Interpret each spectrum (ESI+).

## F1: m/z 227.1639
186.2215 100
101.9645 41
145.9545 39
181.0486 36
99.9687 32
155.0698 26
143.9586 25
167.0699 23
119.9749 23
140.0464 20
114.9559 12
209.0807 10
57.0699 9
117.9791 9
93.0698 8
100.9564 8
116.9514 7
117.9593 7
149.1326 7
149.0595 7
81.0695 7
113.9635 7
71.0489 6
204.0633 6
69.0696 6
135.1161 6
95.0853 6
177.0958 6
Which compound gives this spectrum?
Likely formula C13H22O3 ([M+H]+, ion C13H23O3+). Some main peaks are unassigned, so the spectrum may be mixed. tR 669 s.

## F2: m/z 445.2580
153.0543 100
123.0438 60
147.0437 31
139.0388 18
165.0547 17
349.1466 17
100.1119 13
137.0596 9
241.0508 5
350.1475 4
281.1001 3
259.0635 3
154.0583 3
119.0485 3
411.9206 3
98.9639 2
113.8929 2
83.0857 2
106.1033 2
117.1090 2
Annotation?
Likely formula C26H36O6 ([M+H]+, ion C26H37O6+). tR 646 s.
Annotated peaks: 165.0547 C9H9O3+ | 153.0543 C8H9O3+ | 147.0437 C9H7O2+ | 139.0388 C7H7O3+ | 137.0596 C8H9O2+ | 123.0438 C7H7O2+

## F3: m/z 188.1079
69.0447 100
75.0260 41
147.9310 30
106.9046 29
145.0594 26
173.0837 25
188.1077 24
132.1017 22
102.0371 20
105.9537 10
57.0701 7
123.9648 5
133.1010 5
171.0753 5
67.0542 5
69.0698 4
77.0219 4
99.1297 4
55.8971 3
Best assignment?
Fragments with one fitting formula: 133.1010 C10H13+. No confident formula. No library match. tR 651 s.

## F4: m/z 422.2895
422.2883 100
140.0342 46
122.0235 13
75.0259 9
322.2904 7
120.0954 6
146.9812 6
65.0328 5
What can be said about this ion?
Ion formula probably C24H40NO5+. Class: Benzene and substituted derivatives. tR 662 s.
Annotated peaks: 422.2883 precursor | 140.0342 C6H6NO3+ | 122.0235 C6H4NO2+
Candidates for C24H39NO5 [M+H]+, with the chance of each: 18-(4-nitrophenoxy)octadecanoic acid, O=C(O)CCCCCCCCCCCCCCCCCOc1ccc([N+](=O)[O-])cc1 26% | 2-(4-nitrophenoxy)ethyl hexadecanoate, CCCCCCCCCCCCCCCC(=O)OCCOc1ccc([N+](=O)[O-])cc1 3% | something else 71%

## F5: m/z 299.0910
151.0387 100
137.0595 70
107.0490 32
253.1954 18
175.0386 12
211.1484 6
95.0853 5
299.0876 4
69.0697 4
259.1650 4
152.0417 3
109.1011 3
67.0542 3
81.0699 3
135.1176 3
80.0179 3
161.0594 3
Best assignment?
[M+H]+ of C17H14O5; probably Pterocarpin methylether, COc1ccc2c(c1)OCC1c3cc4c(cc3OC21)OCO4 or a near isomer. Class: Isoflavonoids. tR 644 s.
Annotated peaks: 299.0876 precursor | 175.0386 C10H7O3+ loss of C7H8O2 | 151.0387 C8H7O3+ loss of C9H8O2 | 137.0595 C8H9O2+ loss of C9H6O3 | 107.0490 C7H7O+ loss of C10H8O4 | 69.0697 C5H9+
Candidates for C17H14O5 [M+H]+, with the chance of each: Pterocarpin methylether, COc1ccc2c(c1)OCC1c3cc4c(cc3OC21)OCO4 12% | COc1ccc2c(c1)C1COc3cc4c(cc3C1O2)OCO4 6% | COc1ccc2c(c1)OCC1c3ccc4c(c3OC21)OCO4 4% | something else 78%

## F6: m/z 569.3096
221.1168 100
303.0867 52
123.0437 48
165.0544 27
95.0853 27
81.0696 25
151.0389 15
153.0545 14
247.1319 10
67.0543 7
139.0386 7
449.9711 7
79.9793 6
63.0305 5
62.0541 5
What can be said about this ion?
Ranked ion formulas (unconfirmed): C33H45O8+ (score 0.83, explains 85%); C26H50O11P+ (score 0.08, explains 85%). Under C33H45O8+: fragments: 303.0867 C16H15O6+, 247.1319 C15H19O3+, 221.1168 C13H17O3+, 165.0544 C9H9O3+, 153.0545 C8H9O3+, 151.0389 C8H7O3+, 139.0386 C7H7O3+, 123.0437 C7H7O2+, 95.0853 C7H11+, 81.0696 C6H9+, 67.0543 C5H7+. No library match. tR 649 s.

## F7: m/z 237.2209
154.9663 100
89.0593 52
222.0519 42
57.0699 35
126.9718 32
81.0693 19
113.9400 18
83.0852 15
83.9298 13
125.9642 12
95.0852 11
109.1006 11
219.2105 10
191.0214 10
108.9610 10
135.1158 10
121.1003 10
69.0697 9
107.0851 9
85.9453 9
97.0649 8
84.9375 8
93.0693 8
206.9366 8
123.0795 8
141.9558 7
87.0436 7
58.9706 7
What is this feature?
Likely formula C16H28O ([M+H]+, ion C16H29O+). tR 662 s.

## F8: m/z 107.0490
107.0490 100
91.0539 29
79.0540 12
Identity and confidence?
Ion formula C7H7O+; adduct and structure open. tR 667 s.

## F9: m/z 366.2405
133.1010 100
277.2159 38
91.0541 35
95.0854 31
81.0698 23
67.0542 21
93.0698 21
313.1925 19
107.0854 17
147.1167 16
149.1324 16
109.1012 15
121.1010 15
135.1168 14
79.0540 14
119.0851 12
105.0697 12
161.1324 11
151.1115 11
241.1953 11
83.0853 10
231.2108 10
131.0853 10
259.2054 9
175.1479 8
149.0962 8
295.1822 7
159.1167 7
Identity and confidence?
Ion formula probably C18H37ClNO4+. tR 643 s.
Annotated peaks: 313.1925 C18H30ClO2+ loss of 2 H2O + NH3 | 295.1822 C18H28ClO+ loss of H9NO3 | 231.2108 C17H27+ loss of CH10ClNO4 | 175.1479 C13H19+ loss of C5H18ClNO4 | 161.1324 C12H17+ | 159.1167 C12H15+ | 151.1115 C10H15O+ | 149.1324 C11H17+ | 149.0962 C10H13O+ | 147.1167 C11H15+ | 135.1168 C10H15+ | 133.1010 C10H13+ | 131.0853 C10H11+ | 121.1010 C9H13+ | 119.0851 C9H11+ | 109.1012 C8H13+ | 107.0854 C8H11+ | 105.0697 C8H9+ | 95.0854 C7H11+ | 93.0698 C7H9+ | 91.0541 C7H7+ | 83.0853 C6H11+ | 81.0698 C6H9+ | 79.0540 C6H7+ | 67.0542 C5H7+

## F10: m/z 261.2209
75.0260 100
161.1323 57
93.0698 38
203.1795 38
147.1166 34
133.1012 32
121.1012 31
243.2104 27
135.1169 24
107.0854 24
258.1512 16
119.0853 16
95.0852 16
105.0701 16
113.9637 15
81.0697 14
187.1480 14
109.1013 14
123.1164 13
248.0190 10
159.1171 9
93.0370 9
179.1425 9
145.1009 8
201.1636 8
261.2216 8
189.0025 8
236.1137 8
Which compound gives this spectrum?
Ion formula C18H29O+; adduct and structure open. tR 647 s.
Annotated peaks: 261.2216 precursor | 243.2104 C18H27+ loss of H2O | 203.1795 C15H23+ loss of C3H6O | 201.1636 C15H21+ loss of C3H8O | 187.1480 C14H19+ loss of C4H10O | 179.1425 C12H19O+ loss of C6H10 | 161.1323 C12H17+ loss of C6H12O | 159.1171 C12H15+ loss of C6H14O | 147.1166 C11H15+ loss of C7H14O | 145.1009 C11H13+ loss of C7H16O | 135.1169 C10H15+ loss of C8H14O | 133.1012 C10H13+ loss of C8H16O | 123.1164 C9H15+ loss of C9H14O | 121.1012 C9H13+ loss of C9H16O | 119.0853 C9H11+ loss of C9H18O | 109.1013 C8H13+ loss of C10H16O | 107.0854 C8H11+ loss of C10H18O | 105.0701 C8H9+ loss of C10H20O | 95.0852 C7H11+ loss of C11H18O | 93.0698 C7H9+ loss of C11H20O | 81.0697 C6H9+ loss of C12H20O

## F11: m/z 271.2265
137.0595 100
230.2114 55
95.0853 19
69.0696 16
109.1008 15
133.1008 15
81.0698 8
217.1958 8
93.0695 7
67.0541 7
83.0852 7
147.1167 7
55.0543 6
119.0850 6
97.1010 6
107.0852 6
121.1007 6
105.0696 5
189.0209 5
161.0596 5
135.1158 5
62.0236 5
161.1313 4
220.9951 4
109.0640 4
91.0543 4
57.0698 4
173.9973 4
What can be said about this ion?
Ion formula C16H31O3+; adduct and structure open. tR 647 s.

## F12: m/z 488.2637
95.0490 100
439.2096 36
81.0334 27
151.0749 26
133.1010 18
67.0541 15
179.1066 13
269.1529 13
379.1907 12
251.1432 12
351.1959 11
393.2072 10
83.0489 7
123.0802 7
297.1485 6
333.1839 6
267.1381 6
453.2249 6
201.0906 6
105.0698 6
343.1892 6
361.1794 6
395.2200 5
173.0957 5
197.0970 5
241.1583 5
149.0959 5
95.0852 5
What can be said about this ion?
Tentatively Methyl angolensate, C=C1C2CCC3(C)C(c4ccoc4)OC(=O)CC13OC1CC(=O)C(C)(C)C(CC(=O)OC)C12C or a related isomer (C27H34O7, [M+NH4]+). Class: Prenol lipids. tR 643 s.
Annotated peaks: 453.2249 C27H33O6+ loss of H2O + NH3 | 439.2096 C26H31O6+ loss of CH7NO | 395.2200 C25H31O4+ loss of C2H7NO3 | 379.1907 C24H27O4+ loss of C3H11NO3 | 361.1794 C24H25O3+ loss of C3H13NO4 | 351.1959 C23H27O3+ loss of C4H11NO4 | 343.1892 C21H27O4+ loss of C6H11NO3 | 297.1485 C19H21O3+ loss of C8H17NO4 | 269.1529 C18H21O2+ | 267.1381 C18H19O2+ | 251.1432 C18H19O+ | 241.1583 C17H21O+ | 201.0906 C13H13O2+ | 179.1066 C11H15O2+ | 173.0957 C12H13O+ | 151.0749 C9H11O2+ | 149.0959 C10H13O+ | 133.1010 C10H13+ | 123.0802 C8H11O+ | 105.0698 C8H9+ | 95.0852 C7H11+ | 95.0490 C6H7O+ | 83.0489 C5H7O+ | 81.0334 C5H5O+ | 67.0541 C5H7+

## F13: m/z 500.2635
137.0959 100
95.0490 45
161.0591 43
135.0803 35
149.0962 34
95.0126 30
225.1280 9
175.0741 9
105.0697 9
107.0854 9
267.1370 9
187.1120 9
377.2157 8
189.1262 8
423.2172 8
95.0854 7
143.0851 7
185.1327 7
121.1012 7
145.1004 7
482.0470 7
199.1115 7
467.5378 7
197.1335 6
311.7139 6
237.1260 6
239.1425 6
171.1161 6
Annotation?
Tentatively Gedunin, CC(=O)OC1CC2C(C)(C)C(=O)C=CC2(C)C2CCC3(C)C(c4ccoc4)OC(=O)C4OC43C12C or a related isomer (C28H34O7, [M+NH4]+). tR 648 s.
Annotated peaks: 423.2172 C26H31O5+ loss of C2H7NO2 | 267.1370 C18H19O2+ | 239.1425 C17H19O+ | 237.1260 C17H17O+ | 225.1280 C16H17O+ | 199.1115 C14H15O+ | 189.1262 C13H17O+ | 187.1120 C13H15O+ | 185.1327 C14H17+ | 175.0741 C11H11O2+ | 171.1161 C13H15+ | 161.0591 C10H9O2+ | 149.0962 C10H13O+ | 145.1004 C11H13+ | 143.0851 C11H11+ | 137.0959 C9H13O+ | 135.0803 C9H11O+ | 121.1012 C9H13+ | 107.0854 C8H11+ | 105.0697 C8H9+ | 95.0854 C7H11+ | 95.0490 C6H7O+ | 95.0126 C5H3O2+
Candidates for C28H34O7 [M+NH4]+, with the chance of each: Gedunin, CC(=O)OC1CC2C(C)(C)C(=O)C=CC2(C)C2CCC3(C)C(c4ccoc4)OC(=O)C4OC43C12C 16% | CC(=O)OC1CC2C(C)(C)C=CC(=O)C2(C)C2CCC3(C)C(c4ccoc4)OC(=O)C4OC43C12C 4% | something else 80%

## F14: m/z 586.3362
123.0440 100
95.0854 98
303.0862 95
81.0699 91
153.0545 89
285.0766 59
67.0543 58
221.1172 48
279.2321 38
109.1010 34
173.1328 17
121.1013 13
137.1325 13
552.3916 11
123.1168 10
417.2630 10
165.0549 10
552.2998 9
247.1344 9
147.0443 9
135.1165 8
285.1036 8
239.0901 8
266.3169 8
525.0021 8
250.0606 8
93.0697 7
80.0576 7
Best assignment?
Ranked ion formulas (unconfirmed): C33H48NO8+ (score 0.73, explains 88%). Under C33H48NO8+: fragment formulas: 417.2630 C25H37O5+, 303.0862 C16H15O6+, 279.2321 C18H31O2+, 239.0901 C12H15O5+, 221.1172 C13H17O3+, 173.1328 C13H17+, 165.0549 C9H9O3+, 153.0545 C8H9O3+, 147.0443 C9H7O2+, 137.1325 C10H17+, 135.1165 C10H15+, 123.1168 C9H15+, 123.0440 C7H7O2+, 121.1013 C9H13+, 109.1010 C8H13+, 95.0854 C7H11+, 93.0697 C7H9+, 81.0699 C6H9+, 67.0543 C5H7+. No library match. tR 669 s.

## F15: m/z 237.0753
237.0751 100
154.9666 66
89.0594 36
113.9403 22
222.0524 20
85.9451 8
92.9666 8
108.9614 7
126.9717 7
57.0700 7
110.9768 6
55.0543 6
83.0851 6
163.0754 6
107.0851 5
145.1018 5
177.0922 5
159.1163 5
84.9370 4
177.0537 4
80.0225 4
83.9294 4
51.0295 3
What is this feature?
Fragments with one fitting formula: 107.0851 C8H11+, 89.0594 C4H9O2+, 83.0851 C6H11+, 57.0700 C4H9+, 55.0543 C4H7+. Commonly read as 89.0594 (polyethylene glycol unit), though other structures fit. No confident formula. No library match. tR 658 s.

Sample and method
Organisms in the study include: Aspergillaceae sp., Meruliaceae sp.
Instrument: Q Exactive Plus
Study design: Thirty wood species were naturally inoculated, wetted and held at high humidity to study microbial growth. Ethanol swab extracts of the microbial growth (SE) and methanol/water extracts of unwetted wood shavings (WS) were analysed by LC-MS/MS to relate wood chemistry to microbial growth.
This injection: extract: 50/50 methanol/water; material: unwetted wood shavings
Study: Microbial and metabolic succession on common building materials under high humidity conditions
Keywords: metabolomics, built environment, wood
Repository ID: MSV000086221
